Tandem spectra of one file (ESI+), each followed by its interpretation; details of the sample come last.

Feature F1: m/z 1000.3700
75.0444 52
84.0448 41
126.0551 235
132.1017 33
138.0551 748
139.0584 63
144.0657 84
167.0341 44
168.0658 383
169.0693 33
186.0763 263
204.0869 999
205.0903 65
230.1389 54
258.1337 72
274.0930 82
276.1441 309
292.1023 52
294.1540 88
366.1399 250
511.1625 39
Tentatively CC(=O)NC1C(OC2C(O)C(CO)OC(OC3C(CO)OC(O)C(O)C3O)C2O)OC(CO)C(O)C1OC1OC(C)C(OC2OC(CO)C(O)C(O)C2OC2OC(C)C(O)C(O)C2O)C(O)C1O or a related isomer (C38H65NO29, [M+H]+). RT 0.4 min.

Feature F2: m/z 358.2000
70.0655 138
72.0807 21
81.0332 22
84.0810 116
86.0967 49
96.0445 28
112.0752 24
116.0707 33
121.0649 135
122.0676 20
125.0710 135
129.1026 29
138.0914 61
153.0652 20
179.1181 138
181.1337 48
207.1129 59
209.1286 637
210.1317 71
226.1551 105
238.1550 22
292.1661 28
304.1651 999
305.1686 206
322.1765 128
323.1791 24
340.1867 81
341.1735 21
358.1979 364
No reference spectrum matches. No formula scored well. Fragments with one fitting formula: 84.0810 C5H10N+, 70.0655 C4H8N+. RT 0.4 min.

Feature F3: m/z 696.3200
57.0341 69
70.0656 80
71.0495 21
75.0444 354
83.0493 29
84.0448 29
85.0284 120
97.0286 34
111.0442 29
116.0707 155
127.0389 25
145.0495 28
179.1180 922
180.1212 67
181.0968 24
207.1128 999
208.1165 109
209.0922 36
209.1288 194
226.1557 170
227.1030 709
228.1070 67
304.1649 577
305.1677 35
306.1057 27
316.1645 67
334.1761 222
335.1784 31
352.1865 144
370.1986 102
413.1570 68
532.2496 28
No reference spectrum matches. No formula scored well. Fragments with one fitting formula: 116.0707 C5H10NO2+, 85.0284 C4H5O2+, 75.0444 C3H7O2+. RT 0.6 min.

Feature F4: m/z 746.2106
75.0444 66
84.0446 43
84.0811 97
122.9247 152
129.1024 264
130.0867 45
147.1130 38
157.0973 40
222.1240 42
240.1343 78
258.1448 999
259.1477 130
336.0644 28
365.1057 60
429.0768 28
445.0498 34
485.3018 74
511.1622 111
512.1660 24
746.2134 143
Ion formula probably C26H45KNO21+. This ion alone may not settle the call. RT 0.3 min.

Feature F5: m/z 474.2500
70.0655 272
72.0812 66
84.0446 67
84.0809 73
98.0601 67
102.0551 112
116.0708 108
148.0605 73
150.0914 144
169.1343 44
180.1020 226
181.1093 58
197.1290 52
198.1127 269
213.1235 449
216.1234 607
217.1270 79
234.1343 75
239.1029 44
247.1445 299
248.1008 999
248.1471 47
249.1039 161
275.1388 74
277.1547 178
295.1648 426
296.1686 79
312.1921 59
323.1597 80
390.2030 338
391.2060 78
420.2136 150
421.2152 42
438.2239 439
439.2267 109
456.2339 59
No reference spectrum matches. No formula scored well. Fragments with one fitting formula: 116.0708 C5H10NO2+, 102.0551 C4H8NO2+, 70.0655 C4H8N+. RT 0.5 min.

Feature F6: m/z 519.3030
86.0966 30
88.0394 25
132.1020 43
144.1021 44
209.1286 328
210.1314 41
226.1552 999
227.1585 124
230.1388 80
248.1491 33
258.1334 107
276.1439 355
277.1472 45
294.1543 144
Ion formula probably C23H43N4O9+. RT 0.4 min.

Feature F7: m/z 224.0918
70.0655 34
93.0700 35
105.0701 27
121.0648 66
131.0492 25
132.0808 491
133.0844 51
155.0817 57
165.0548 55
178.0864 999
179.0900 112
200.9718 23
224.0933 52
[M+H]+ of C11H13NO4; best candidate, uncertain: 2-(carboxymethylamino)-3-phenylpropanoic acid, O=C(O)CNC(Cc1ccccc1)C(=O)O. Likely class: Carboxylic acids and derivatives. RT 0.6 min.
Structure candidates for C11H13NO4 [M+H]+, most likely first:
- 2-(carboxymethylamino)-3-phenylpropanoic acid, O=C(O)CNC(Cc1ccccc1)C(=O)O: 0.50
- something else: 0.50

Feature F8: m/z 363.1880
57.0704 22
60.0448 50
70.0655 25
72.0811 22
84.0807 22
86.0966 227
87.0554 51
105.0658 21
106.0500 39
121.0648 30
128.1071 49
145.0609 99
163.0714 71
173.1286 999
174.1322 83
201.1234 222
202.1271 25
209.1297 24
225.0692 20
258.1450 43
Likely formula C14H26N4O7 ([M+H]+, ion C14H27N4O7+). RT 0.6 min.

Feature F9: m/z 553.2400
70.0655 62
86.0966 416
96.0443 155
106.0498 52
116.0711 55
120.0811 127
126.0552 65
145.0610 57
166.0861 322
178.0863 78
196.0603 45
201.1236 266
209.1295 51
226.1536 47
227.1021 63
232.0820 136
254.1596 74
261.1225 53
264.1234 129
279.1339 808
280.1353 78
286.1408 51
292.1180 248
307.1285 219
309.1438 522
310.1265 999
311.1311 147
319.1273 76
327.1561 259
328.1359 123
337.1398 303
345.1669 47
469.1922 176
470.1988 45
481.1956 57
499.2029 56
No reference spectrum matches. Formula candidates: C26H37N2O11+ (93% of fragment height). Fragments with one fitting formula: 126.0552 C6H8NO2+, 120.0811 C8H10N+, 86.0966 C5H12N+. RT 0.5 min.

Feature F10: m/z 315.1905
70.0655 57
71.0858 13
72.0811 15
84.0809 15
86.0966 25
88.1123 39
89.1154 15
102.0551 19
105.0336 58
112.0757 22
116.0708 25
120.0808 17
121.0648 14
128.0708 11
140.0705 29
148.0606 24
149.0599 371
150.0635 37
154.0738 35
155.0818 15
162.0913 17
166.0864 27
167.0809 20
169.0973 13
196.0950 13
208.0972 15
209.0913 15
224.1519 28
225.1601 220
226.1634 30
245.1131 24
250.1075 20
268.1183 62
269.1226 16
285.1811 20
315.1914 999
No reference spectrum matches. Formula candidates: C15H27N2O5+ (87% of fragment height). Fragments with one fitting formula: 88.1123 C5H14N+, 86.0966 C5H12N+, 70.0655 C4H8N+. RT 0.5 min.

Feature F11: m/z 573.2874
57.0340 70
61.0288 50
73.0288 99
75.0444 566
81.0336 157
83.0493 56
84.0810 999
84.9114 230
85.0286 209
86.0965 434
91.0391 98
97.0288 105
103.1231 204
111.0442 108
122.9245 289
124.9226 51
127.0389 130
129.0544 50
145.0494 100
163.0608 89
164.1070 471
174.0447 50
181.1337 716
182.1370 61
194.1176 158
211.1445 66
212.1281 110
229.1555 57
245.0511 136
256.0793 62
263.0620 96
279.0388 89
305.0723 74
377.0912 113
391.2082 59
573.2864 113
Ion formula probably C23H45N2O14+. RT 0.3 min.

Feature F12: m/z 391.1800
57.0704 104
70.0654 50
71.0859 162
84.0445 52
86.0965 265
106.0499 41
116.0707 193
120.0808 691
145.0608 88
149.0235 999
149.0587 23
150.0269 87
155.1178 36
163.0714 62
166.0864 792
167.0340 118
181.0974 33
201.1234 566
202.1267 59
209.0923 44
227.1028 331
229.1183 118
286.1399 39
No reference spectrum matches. No formula scored well. Fragments with one fitting formula: 120.0808 C8H10N+, 116.0707 C5H10NO2+, 86.0965 C5H12N+. RT 0.6 min.

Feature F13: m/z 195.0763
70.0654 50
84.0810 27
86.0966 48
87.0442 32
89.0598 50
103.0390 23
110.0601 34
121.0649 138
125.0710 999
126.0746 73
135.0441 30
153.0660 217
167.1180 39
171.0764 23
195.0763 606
Tentatively O=C(O)CC1NC(=O)C2CCCN2C1=O or a related isomer (C9H12N2O4, [M+H-H2O]+). RT 0.4 min.
Structure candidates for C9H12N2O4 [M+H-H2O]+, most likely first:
- O=C(O)CC1NC(=O)C2CCCN2C1=O: 0.56
- something else: 0.44

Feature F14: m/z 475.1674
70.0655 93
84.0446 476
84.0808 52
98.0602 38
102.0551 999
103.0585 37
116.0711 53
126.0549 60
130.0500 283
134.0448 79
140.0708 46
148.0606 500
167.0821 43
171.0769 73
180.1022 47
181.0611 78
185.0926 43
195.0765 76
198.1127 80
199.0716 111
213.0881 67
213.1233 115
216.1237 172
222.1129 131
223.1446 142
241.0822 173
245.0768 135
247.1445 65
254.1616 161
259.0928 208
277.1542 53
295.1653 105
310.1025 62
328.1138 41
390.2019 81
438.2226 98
Likely formula C18H26N4O11 ([M+H]+, ion C18H27N4O11+). RT 0.5 min.

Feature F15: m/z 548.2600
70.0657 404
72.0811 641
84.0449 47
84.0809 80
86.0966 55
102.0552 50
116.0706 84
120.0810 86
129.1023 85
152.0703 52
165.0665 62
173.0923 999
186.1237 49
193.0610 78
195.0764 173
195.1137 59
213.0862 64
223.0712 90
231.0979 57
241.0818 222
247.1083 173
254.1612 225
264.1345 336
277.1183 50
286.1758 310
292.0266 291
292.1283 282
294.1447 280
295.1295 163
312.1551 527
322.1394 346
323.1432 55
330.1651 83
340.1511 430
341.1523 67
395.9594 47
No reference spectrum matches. No formula scored well. Fragments with one fitting formula: 120.0810 C8H10N+, 72.0811 C4H10N+, 70.0657 C4H8N+. RT 0.5 min.

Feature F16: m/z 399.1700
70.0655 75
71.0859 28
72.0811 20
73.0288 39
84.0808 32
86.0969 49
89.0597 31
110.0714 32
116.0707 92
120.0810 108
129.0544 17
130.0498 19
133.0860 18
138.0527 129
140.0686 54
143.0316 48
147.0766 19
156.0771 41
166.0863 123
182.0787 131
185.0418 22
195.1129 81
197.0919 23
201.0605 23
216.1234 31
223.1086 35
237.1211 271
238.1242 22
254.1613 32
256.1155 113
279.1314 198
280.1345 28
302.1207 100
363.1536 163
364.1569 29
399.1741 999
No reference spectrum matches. No formula scored well. Fragments with one fitting formula: 120.0810 C8H10N+, 116.0707 C5H10NO2+, 70.0655 C4H8N+. RT 0.5 min.

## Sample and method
Source: Homo sapiens
Instrument: Q Exactive
Extract: ethanol-water (9:1)
Time: day 14
Material: feces
Method: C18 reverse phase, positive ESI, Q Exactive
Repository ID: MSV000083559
